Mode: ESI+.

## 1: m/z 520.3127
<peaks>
<ion mass="55.0550" relInt="79" assignment="C4H7+"/>
<ion mass="67.0545" relInt="75" assignment="C5H7+"/>
<ion mass="71.0496" relInt="204" assignment="C4H7O+"/>
<ion mass="83.0858" relInt="128" assignment="C6H11+"/>
<ion mass="89.0599" relInt="130" assignment="C4H9O2+"/>
<ion mass="97.1013" relInt="389" assignment="C7H13+"/>
<ion mass="107.0858" relInt="100" assignment="C8H11+"/>
<ion mass="125.0963" relInt="665" assignment="C8H13O+"/>
<ion mass="135.0802" relInt="95" assignment="C9H11O+"/>
<ion mass="171.1015" relInt="150" assignment="C9H15O3+"/>
<ion mass="189.1122" relInt="593" assignment="C9H17O4+"/>
<ion mass="227.1283" relInt="999" assignment="C12H19O4+"/>
<ion mass="228.1306" relInt="110"/>
<ion mass="249.0486" relInt="67"/>
<ion mass="285.9788" relInt="66"/>
<ion mass="315.1808" relInt="900" assignment="C16H27O6+"/>
<ion mass="316.1866" relInt="90"/>
<ion mass="388.6595" relInt="66"/>
<ion mass="397.2226" relInt="362"/>
<ion mass="415.2334" relInt="384" assignment="C21H35O8+"/>
<ion mass="416.2402" relInt="76"/>
<ion mass="485.2752" relInt="251" assignment="C25H41O9+"/>
</peaks>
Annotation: Tentative composition C25H46NO10+. tR 344 s.

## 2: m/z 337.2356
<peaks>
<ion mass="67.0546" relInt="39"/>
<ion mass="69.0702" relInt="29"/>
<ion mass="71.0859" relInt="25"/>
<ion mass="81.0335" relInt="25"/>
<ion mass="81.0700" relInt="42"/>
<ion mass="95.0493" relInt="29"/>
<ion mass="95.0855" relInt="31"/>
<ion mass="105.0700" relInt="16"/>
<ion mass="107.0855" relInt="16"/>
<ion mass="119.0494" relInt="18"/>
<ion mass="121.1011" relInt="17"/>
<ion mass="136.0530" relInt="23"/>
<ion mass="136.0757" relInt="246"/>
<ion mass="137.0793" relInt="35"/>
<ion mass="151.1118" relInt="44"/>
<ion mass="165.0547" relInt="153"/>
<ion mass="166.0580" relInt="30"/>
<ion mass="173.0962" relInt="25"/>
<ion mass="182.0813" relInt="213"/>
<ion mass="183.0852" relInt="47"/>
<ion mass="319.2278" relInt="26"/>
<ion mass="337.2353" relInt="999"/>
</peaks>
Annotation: Tentative composition C18H34NaO4+. The call may need more than this one scan. tR 319 s.

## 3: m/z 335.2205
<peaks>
<ion mass="57.0342" relInt="38" assignment="C3H5O+"/>
<ion mass="67.0547" relInt="37" assignment="C5H7+"/>
<ion mass="69.0703" relInt="100" assignment="C5H9+"/>
<ion mass="79.0544" relInt="48" assignment="C6H7+"/>
<ion mass="81.0700" relInt="79" assignment="C6H9+"/>
<ion mass="95.0857" relInt="64" assignment="C7H11+"/>
<ion mass="102.9069" relInt="35"/>
<ion mass="107.0858" relInt="46" assignment="C8H11+"/>
<ion mass="109.0653" relInt="39" assignment="C7H9O+"/>
<ion mass="109.1017" relInt="56" assignment="C8H13+"/>
<ion mass="121.1011" relInt="50" assignment="C9H13+"/>
<ion mass="135.1173" relInt="40" assignment="C10H15+"/>
<ion mass="184.1914" relInt="39"/>
<ion mass="193.1225" relInt="85" assignment="C12H17O2+"/>
<ion mass="209.1155" relInt="51" assignment="C10H18NaO3+"/>
<ion mass="289.2159" relInt="44"/>
<ion mass="291.7862" relInt="48"/>
<ion mass="299.2014" relInt="47"/>
<ion mass="317.2111" relInt="274"/>
<ion mass="318.2141" relInt="41"/>
<ion mass="335.2197" relInt="999" assignment="precursor"/>
</peaks>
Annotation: Tentative composition C18H32NaO4+. This ion alone may not settle the call. Confidence 0.79. tR 289 s.

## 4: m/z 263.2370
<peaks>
<ion mass="57.0704" relInt="98" assignment="C4H9+"/>
<ion mass="67.0546" relInt="214" assignment="C5H7+"/>
<ion mass="69.0703" relInt="114" assignment="C5H9+"/>
<ion mass="79.0544" relInt="93" assignment="C6H7+"/>
<ion mass="81.0701" relInt="533" assignment="C6H9+"/>
<ion mass="83.0856" relInt="94" assignment="C6H11+"/>
<ion mass="93.0699" relInt="160" assignment="C7H9+"/>
<ion mass="95.0856" relInt="573" assignment="C7H11+"/>
<ion mass="97.1013" relInt="86" assignment="C7H13+"/>
<ion mass="105.0699" relInt="97" assignment="C8H9+"/>
<ion mass="107.0858" relInt="132" assignment="C8H11+"/>
<ion mass="109.1013" relInt="387" assignment="C8H13+"/>
<ion mass="119.0855" relInt="106" assignment="C9H11+"/>
<ion mass="121.1013" relInt="206" assignment="C9H13+"/>
<ion mass="123.1171" relInt="246" assignment="C9H15+"/>
<ion mass="133.1012" relInt="168" assignment="C10H13+"/>
<ion mass="135.1170" relInt="162" assignment="C10H15+"/>
<ion mass="147.1169" relInt="157" assignment="C11H15+"/>
<ion mass="149.1334" relInt="140" assignment="C11H17+"/>
<ion mass="161.1322" relInt="150" assignment="C12H17+"/>
<ion mass="245.2266" relInt="585" assignment="C18H29+"/>
<ion mass="263.2373" relInt="999" assignment="precursor"/>
</peaks>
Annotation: Ion formula C18H31O+; adduct and structure open. Class: Fatty Acyls. Confidence 1.00. tR 306 s.

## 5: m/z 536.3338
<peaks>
<ion mass="86.0967" relInt="166" assignment="C5H12N+"/>
<ion mass="89.0599" relInt="77" assignment="C4H9O2+"/>
<ion mass="104.1070" relInt="669" assignment="C5H14NO+"/>
<ion mass="124.9997" relInt="57" assignment="C2H6O4P+"/>
<ion mass="184.0735" relInt="999" assignment="C5H15NO4P+"/>
<ion mass="518.3251" relInt="108" assignment="C26H49NO7P+"/>
</peaks>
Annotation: A weak lead: LPC 18:2;O, C26H50NO8P, [M+H]+. Confidence 0.95. tR 301 s.

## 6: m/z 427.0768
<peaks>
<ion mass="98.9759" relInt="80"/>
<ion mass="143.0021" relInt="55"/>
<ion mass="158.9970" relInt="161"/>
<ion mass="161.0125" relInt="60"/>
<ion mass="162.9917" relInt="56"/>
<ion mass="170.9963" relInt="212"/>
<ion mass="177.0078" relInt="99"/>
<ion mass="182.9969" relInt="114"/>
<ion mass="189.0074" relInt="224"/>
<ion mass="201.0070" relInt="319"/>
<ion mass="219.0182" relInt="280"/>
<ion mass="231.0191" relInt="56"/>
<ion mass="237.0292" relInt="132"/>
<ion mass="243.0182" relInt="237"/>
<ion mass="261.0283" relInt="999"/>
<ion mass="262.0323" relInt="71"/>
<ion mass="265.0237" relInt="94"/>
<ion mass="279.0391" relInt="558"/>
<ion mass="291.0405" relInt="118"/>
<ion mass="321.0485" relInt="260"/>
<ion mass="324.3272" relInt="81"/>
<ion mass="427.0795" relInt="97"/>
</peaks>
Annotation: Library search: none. Ranked ion formulas (unconfirmed): C12H19N4O11S+ (93% of fragment height). tR 308 s.

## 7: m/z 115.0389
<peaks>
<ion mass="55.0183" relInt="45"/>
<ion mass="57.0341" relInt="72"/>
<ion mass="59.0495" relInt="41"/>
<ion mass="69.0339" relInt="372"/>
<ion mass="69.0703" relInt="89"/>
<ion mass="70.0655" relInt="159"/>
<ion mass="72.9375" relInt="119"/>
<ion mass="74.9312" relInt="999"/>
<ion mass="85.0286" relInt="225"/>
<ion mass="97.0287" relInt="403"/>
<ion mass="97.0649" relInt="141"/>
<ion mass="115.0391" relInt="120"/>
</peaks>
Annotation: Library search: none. Formula: undetermined. Precursor loses H2O to 97.0287, CH2O to 85.0286, CH2O2 to 69.0339. Fragments with one fitting formula: 97.0287 C5H5O2+, 85.0286 C4H5O2+, 69.0339 C4H5O+, 57.0341 C3H5O+. tR 341 s.

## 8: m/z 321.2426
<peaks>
<ion mass="79.0544" relInt="61" assignment="C6H7+"/>
<ion mass="81.0700" relInt="67" assignment="C6H9+"/>
<ion mass="95.0856" relInt="79" assignment="C7H11+"/>
<ion mass="107.0858" relInt="149" assignment="C8H11+"/>
<ion mass="109.1012" relInt="41" assignment="C8H13+"/>
<ion mass="119.0855" relInt="81" assignment="C9H11+"/>
<ion mass="121.1013" relInt="51" assignment="C9H13+"/>
<ion mass="123.0807" relInt="62" assignment="C8H11O+"/>
<ion mass="133.1012" relInt="41" assignment="C10H13+"/>
<ion mass="135.0808" relInt="62" assignment="C9H11O+"/>
<ion mass="149.0963" relInt="47" assignment="C10H13O+"/>
<ion mass="179.1436" relInt="71" assignment="C12H19O+"/>
<ion mass="191.1428" relInt="109" assignment="C13H19O+"/>
<ion mass="275.2372" relInt="185" assignment="C19H31O+"/>
<ion mass="285.2212" relInt="41" assignment="C20H29O+"/>
<ion mass="303.2322" relInt="999" assignment="C20H31O2+"/>
<ion mass="304.2356" relInt="148"/>
<ion mass="321.2426" relInt="119" assignment="precursor"/>
</peaks>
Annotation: Tentatively 12,15-Epoxy-13,14-dimethyloctadeca-12,14,16-trienoic acid, CC=Cc1oc(CCCCCCCCCCC(=O)O)c(C)c1C or a related isomer (C20H32O3, [M+H]+). Confidence 0.55. tR 317 s.
Ranked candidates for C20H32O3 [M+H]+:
  12,15-Epoxy-13,14-dimethyloctadeca-12,14,16-trienoic acid, CC=Cc1oc(CCCCCCCCCCC(=O)O)c(C)c1C: 55%
  6-Oxocativic acid, CC1=CC(=O)C2C(C)(C)CCCC2(C)C1CCC(C)CC(=O)O: 6%
  not listed: 39%

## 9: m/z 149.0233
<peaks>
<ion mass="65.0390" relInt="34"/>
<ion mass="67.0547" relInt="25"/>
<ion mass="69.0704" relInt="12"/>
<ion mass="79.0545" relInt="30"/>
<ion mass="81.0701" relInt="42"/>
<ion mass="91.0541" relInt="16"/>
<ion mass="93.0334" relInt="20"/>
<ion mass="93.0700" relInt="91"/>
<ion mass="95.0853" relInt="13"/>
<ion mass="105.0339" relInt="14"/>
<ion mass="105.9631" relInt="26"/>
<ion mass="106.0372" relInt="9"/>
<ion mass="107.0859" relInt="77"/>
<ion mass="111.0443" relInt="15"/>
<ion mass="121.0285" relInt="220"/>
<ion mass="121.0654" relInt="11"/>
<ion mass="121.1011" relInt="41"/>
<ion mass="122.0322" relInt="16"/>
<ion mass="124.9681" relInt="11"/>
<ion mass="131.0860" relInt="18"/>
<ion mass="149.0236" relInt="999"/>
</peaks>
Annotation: Ion formula C8H5O3+; adduct and structure open. tR 330 s.

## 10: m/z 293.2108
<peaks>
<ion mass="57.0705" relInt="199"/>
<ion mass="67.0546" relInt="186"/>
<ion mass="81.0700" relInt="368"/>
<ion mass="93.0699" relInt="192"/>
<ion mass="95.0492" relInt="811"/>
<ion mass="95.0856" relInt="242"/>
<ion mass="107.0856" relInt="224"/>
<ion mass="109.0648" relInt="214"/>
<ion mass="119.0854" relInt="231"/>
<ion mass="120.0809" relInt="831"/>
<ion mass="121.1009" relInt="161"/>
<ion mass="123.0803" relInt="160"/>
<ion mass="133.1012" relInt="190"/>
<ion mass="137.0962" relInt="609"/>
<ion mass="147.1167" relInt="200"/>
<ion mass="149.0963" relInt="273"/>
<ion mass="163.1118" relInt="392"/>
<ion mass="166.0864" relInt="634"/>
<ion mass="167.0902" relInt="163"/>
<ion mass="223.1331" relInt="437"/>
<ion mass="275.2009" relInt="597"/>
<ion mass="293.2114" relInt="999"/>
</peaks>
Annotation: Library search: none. Formula: undetermined. Precursor loses H2O to 275.2009. Fragments with one fitting formula: 163.1118 C11H15O+, 149.0963 C10H13O+, 147.1167 C11H15+, 137.0962 C9H13O+, 133.1012 C10H13+, 123.0803 C8H11O+, 121.1009 C9H13+, 119.0854 C9H11+, 109.0648 C7H9O+, 107.0856 C8H11+, 95.0856 C7H11+, 95.0492 C6H7O+, 93.0699 C7H9+, 81.0700 C6H9+, 67.0546 C5H7+, 57.0705 C4H9+. tR 323 s.

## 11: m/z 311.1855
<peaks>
<ion mass="57.0704" relInt="146" assignment="C4H9+"/>
<ion mass="111.0441" relInt="58" assignment="C6H7O2+"/>
<ion mass="135.0441" relInt="48" assignment="C8H7O2+"/>
<ion mass="153.0545" relInt="93" assignment="C8H9O3+"/>
<ion mass="181.0497" relInt="51" assignment="C9H9O4+"/>
<ion mass="191.1066" relInt="41" assignment="C12H15O2+"/>
<ion mass="209.1175" relInt="999" assignment="C12H17O3+"/>
<ion mass="210.1209" relInt="54"/>
<ion mass="237.1125" relInt="816" assignment="C13H17O4+"/>
<ion mass="238.1159" relInt="45"/>
<ion mass="255.1232" relInt="133" assignment="C13H19O5+"/>
<ion mass="293.1749" relInt="52" assignment="C17H25O4+"/>
<ion mass="311.1852" relInt="49" assignment="precursor"/>
</peaks>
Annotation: C17H27O5+; most likely C17H26O5 as [M+H]+. No structure assigned. Confidence 0.88. tR 310 s.

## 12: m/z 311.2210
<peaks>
<ion mass="55.0548" relInt="75" assignment="C4H7+"/>
<ion mass="57.0704" relInt="131" assignment="C4H9+"/>
<ion mass="67.0546" relInt="95" assignment="C5H7+"/>
<ion mass="71.0859" relInt="80" assignment="C5H11+"/>
<ion mass="81.0702" relInt="116" assignment="C6H9+"/>
<ion mass="97.0649" relInt="69" assignment="C6H9O+"/>
<ion mass="97.1012" relInt="91" assignment="C7H13+"/>
<ion mass="109.1015" relInt="68" assignment="C8H13+"/>
<ion mass="111.0443" relInt="80" assignment="C6H7O2+"/>
<ion mass="121.1014" relInt="71" assignment="C9H13+"/>
<ion mass="125.0956" relInt="69" assignment="C8H13O+"/>
<ion mass="135.0441" relInt="255" assignment="C8H7O2+"/>
<ion mass="139.1117" relInt="146" assignment="C9H15O+"/>
<ion mass="161.0963" relInt="178" assignment="C11H13O+"/>
<ion mass="181.0502" relInt="78"/>
<ion mass="209.1174" relInt="798" assignment="C12H17O3+"/>
<ion mass="237.1122" relInt="999"/>
<ion mass="238.1161" relInt="68"/>
<ion mass="255.1221" relInt="187"/>
<ion mass="275.2007" relInt="94" assignment="C18H27O2+"/>
<ion mass="293.2115" relInt="300" assignment="C18H29O3+"/>
<ion mass="311.2189" relInt="252" assignment="precursor"/>
</peaks>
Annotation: Ion formula C18H31O4+; adduct and structure open. Confidence 0.99. tR 313 s.

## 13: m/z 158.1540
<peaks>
<ion mass="55.9352" relInt="18"/>
<ion mass="57.0703" relInt="92" assignment="C4H9+"/>
<ion mass="58.9569" relInt="18"/>
<ion mass="76.9282" relInt="99"/>
<ion mass="95.0854" relInt="27" assignment="C7H11+"/>
<ion mass="102.0915" relInt="359" assignment="C5H12NO+"/>
<ion mass="117.0701" relInt="30"/>
<ion mass="125.0022" relInt="45"/>
<ion mass="131.0858" relInt="51"/>
<ion mass="158.1542" relInt="999" assignment="precursor"/>
</peaks>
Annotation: C9H20NO+; most likely C9H19NO as [M+H]+. No structure assigned. A better scan would help confirm this. Confidence 0.86. tR 329 s.

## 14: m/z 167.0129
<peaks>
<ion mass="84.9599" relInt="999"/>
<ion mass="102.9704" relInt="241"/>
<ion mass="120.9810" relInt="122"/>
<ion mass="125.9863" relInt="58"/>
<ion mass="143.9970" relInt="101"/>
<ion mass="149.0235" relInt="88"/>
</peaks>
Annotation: Reads as inorganic or metal-containing ion. Confidence 0.80. tR 295 s.

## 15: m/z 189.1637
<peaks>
<ion mass="51.9933" relInt="24"/>
<ion mass="57.0704" relInt="30" assignment="C4H9+"/>
<ion mass="67.0546" relInt="31" assignment="C5H7+"/>
<ion mass="79.0549" relInt="54" assignment="C6H7+"/>
<ion mass="81.0700" relInt="89" assignment="C6H9+"/>
<ion mass="91.0545" relInt="135" assignment="C7H7+"/>
<ion mass="93.0701" relInt="43" assignment="C7H9+"/>
<ion mass="95.0857" relInt="134" assignment="C7H11+"/>
<ion mass="105.0699" relInt="146" assignment="C8H9+"/>
<ion mass="107.0859" relInt="163" assignment="C8H11+"/>
<ion mass="109.1016" relInt="38" assignment="C8H13+"/>
<ion mass="119.0855" relInt="203" assignment="C9H11+"/>
<ion mass="121.1014" relInt="53" assignment="C9H13+"/>
<ion mass="133.1013" relInt="320" assignment="C10H13+"/>
<ion mass="147.1169" relInt="210" assignment="C11H15+"/>
<ion mass="149.0234" relInt="364"/>
<ion mass="157.8808" relInt="33"/>
<ion mass="161.1327" relInt="81" assignment="C12H17+"/>
<ion mass="189.1638" relInt="999" assignment="precursor"/>
</peaks>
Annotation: Ion formula C14H21+; adduct and structure open. Confidence 1.00. tR 322 s.
Ranked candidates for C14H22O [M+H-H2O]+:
  C=C(C)C1CCC2(C)CCC(O)C=C2C1: 9%
  CC1(O)CCC2C=CCC3C(C21)C3(C)C (in silico): 3%
  CC1=CC2(C=CC(C)O2)C(C(C)C)CC1: 3%
  not listed: 85%

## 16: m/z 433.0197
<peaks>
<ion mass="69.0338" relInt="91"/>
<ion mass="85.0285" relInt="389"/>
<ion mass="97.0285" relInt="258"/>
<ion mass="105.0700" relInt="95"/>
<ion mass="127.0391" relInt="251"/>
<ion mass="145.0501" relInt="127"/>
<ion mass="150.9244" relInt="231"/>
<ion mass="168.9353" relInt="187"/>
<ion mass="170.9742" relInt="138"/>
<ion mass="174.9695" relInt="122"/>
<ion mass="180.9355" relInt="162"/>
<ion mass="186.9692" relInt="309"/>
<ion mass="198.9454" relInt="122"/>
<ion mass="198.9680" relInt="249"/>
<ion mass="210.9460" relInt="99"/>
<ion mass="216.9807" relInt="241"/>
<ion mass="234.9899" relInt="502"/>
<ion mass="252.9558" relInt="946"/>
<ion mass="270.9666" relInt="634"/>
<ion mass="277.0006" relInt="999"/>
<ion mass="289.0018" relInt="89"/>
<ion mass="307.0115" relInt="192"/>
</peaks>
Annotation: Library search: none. Formula: undetermined. Precursor loses C6H10O5 to 270.9666, C6H12O6 to 252.9558. Fragments with one fitting formula: 145.0501 C6H9O4+, 127.0391 C6H7O3+, 105.0700 C8H9+, 97.0285 C5H5O2+, 85.0285 C4H5O2+, 69.0338 C4H5O+. tR 316 s.

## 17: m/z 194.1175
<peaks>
<ion mass="57.0703" relInt="39" assignment="C4H9+"/>
<ion mass="58.0657" relInt="176" assignment="C3H8N+"/>
<ion mass="93.0699" relInt="30" assignment="C7H9+"/>
<ion mass="95.0857" relInt="23" assignment="C7H11+"/>
<ion mass="109.1013" relInt="71" assignment="C8H13+"/>
<ion mass="111.0805" relInt="30" assignment="C7H11O+"/>
<ion mass="125.0964" relInt="26" assignment="C8H13O+"/>
<ion mass="135.0442" relInt="527" assignment="C8H7O2+"/>
<ion mass="149.1328" relInt="32"/>
<ion mass="167.1436" relInt="30"/>
<ion mass="194.1177" relInt="999" assignment="precursor"/>
</peaks>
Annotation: C11H16NO2+; most likely C11H16NO2 as [M]+. No structure assigned. Confidence 0.80. tR 290 s.
Ranked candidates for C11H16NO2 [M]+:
  (4-carboxyphenyl)methyl-trimethylazanium, C[N+](C)(C)Cc1ccc(C(=O)O)cc1: 46%
  not listed: 54%

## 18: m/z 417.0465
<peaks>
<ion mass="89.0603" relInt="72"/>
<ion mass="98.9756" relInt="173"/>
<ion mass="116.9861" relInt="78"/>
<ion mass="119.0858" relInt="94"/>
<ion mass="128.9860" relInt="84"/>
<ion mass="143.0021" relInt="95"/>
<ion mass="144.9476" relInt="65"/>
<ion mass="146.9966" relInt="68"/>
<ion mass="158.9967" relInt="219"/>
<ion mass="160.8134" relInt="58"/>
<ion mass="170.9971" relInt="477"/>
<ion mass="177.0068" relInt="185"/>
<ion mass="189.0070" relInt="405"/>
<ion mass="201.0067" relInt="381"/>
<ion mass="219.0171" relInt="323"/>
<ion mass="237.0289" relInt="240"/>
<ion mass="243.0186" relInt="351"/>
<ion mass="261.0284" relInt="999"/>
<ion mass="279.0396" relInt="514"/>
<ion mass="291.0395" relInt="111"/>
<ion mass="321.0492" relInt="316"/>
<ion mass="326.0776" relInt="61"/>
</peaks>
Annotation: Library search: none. Formula: undetermined. Fragments with one fitting formula: 119.0858 C9H11+, 89.0603 C4H9O2+. tR 320 s.

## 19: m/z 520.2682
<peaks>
<ion mass="60.0450" relInt="178" assignment="C2H6NO+"/>
<ion mass="67.0546" relInt="224" assignment="C5H7+"/>
<ion mass="81.0701" relInt="358" assignment="C6H9+"/>
<ion mass="88.0394" relInt="999" assignment="C3H6NO2+"/>
<ion mass="89.0598" relInt="115" assignment="C4H9O2+"/>
<ion mass="93.0699" relInt="171" assignment="C7H9+"/>
<ion mass="95.0857" relInt="339" assignment="C7H11+"/>
<ion mass="98.9844" relInt="216" assignment="H4O4P+"/>
<ion mass="105.0703" relInt="159" assignment="C8H9+"/>
<ion mass="106.0499" relInt="769" assignment="C3H8NO3+"/>
<ion mass="121.1015" relInt="216" assignment="C9H13+"/>
<ion mass="133.0860" relInt="125" assignment="C6H13O3+"/>
<ion mass="135.1171" relInt="182" assignment="C10H15+"/>
<ion mass="147.1171" relInt="135" assignment="C11H15+"/>
<ion mass="149.1329" relInt="125" assignment="C11H17+"/>
<ion mass="155.0103" relInt="215" assignment="C3H8O5P+"/>
<ion mass="173.0211" relInt="235" assignment="C3H10O6P+"/>
<ion mass="243.2114" relInt="274" assignment="C18H27+"/>
<ion mass="261.2214" relInt="501" assignment="C18H29O+"/>
<ion mass="317.2491" relInt="142"/>
<ion mass="335.2581" relInt="782" assignment="C21H35O3+"/>
<ion mass="348.2538" relInt="168" assignment="C21H34NO3+"/>
</peaks>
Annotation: Probably LPS 18:3, C24H42NO9P, as [M+H]+. Confidence 0.75. tR 296 s.

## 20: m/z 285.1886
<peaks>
<ion mass="55.0547" relInt="165" assignment="C4H7+"/>
<ion mass="61.0111" relInt="76" assignment="C2H5S+"/>
<ion mass="67.0546" relInt="468" assignment="C5H7+"/>
<ion mass="69.0703" relInt="178" assignment="C5H9+"/>
<ion mass="79.0546" relInt="123" assignment="C6H7+"/>
<ion mass="81.0701" relInt="736" assignment="C6H9+"/>
<ion mass="83.0858" relInt="143" assignment="C6H11+"/>
<ion mass="91.0543" relInt="128" assignment="C7H7+"/>
<ion mass="93.0701" relInt="234" assignment="C7H9+"/>
<ion mass="95.0857" relInt="830" assignment="C7H11+"/>
<ion mass="97.1014" relInt="112" assignment="C7H13+"/>
<ion mass="99.0804" relInt="89" assignment="C6H11O+"/>
<ion mass="105.0700" relInt="86" assignment="C8H9+"/>
<ion mass="107.0854" relInt="135" assignment="C8H11+"/>
<ion mass="109.1012" relInt="440" assignment="C8H13+"/>
<ion mass="119.0854" relInt="104" assignment="C9H11+"/>
<ion mass="121.1013" relInt="554" assignment="C9H13+"/>
<ion mass="123.1170" relInt="109" assignment="C9H15+"/>
<ion mass="135.1171" relInt="145" assignment="C10H15+"/>
<ion mass="147.1172" relInt="83" assignment="C11H15+"/>
<ion mass="203.1800" relInt="108" assignment="C15H23+"/>
<ion mass="285.1886" relInt="999" assignment="precursor"/>
</peaks>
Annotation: Tentative composition C16H29O2S+. This ion alone may not settle the call. Confidence 0.78. tR 306 s.

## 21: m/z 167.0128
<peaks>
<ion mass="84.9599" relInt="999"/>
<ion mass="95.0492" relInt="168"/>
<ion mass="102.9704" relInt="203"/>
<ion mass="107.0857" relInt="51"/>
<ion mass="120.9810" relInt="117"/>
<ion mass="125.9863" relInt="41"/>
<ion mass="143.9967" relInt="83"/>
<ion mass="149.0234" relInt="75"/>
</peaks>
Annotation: Reads as inorganic or metal-containing ion. Confidence 0.80. tR 331 s.

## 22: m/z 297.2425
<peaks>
<ion mass="57.0706" relInt="126" assignment="C4H9+"/>
<ion mass="67.0546" relInt="481" assignment="C5H7+"/>
<ion mass="69.0703" relInt="199" assignment="C5H9+"/>
<ion mass="81.0701" relInt="999" assignment="C6H9+"/>
<ion mass="83.0860" relInt="150" assignment="C6H11+"/>
<ion mass="85.0653" relInt="113" assignment="C5H9O+"/>
<ion mass="93.0705" relInt="133" assignment="C7H9+"/>
<ion mass="95.0856" relInt="960" assignment="C7H11+"/>
<ion mass="97.1018" relInt="115" assignment="C7H13+"/>
<ion mass="99.0806" relInt="347" assignment="C6H11O+"/>
<ion mass="107.0858" relInt="169" assignment="C8H11+"/>
<ion mass="109.1013" relInt="574" assignment="C8H13+"/>
<ion mass="121.1015" relInt="205" assignment="C9H13+"/>
<ion mass="123.1170" relInt="215" assignment="C9H15+"/>
<ion mass="135.1173" relInt="153" assignment="C10H15+"/>
<ion mass="147.1175" relInt="134" assignment="C11H15+"/>
<ion mass="173.1326" relInt="218"/>
<ion mass="209.1545" relInt="120" assignment="C13H21O2+"/>
<ion mass="243.2127" relInt="90"/>
<ion mass="261.2224" relInt="175" assignment="C18H29O+"/>
<ion mass="279.2320" relInt="697" assignment="C18H31O2+"/>
<ion mass="297.2436" relInt="98" assignment="precursor"/>
</peaks>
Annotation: A weak lead: FA 18:1;O2, C18H34O4, [M+H-H2O]+. Confidence 0.55. tR 307 s.

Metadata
MS platform: Q Exactive
Run type: medium control
Dataset: Cheese culture extracts 20190516
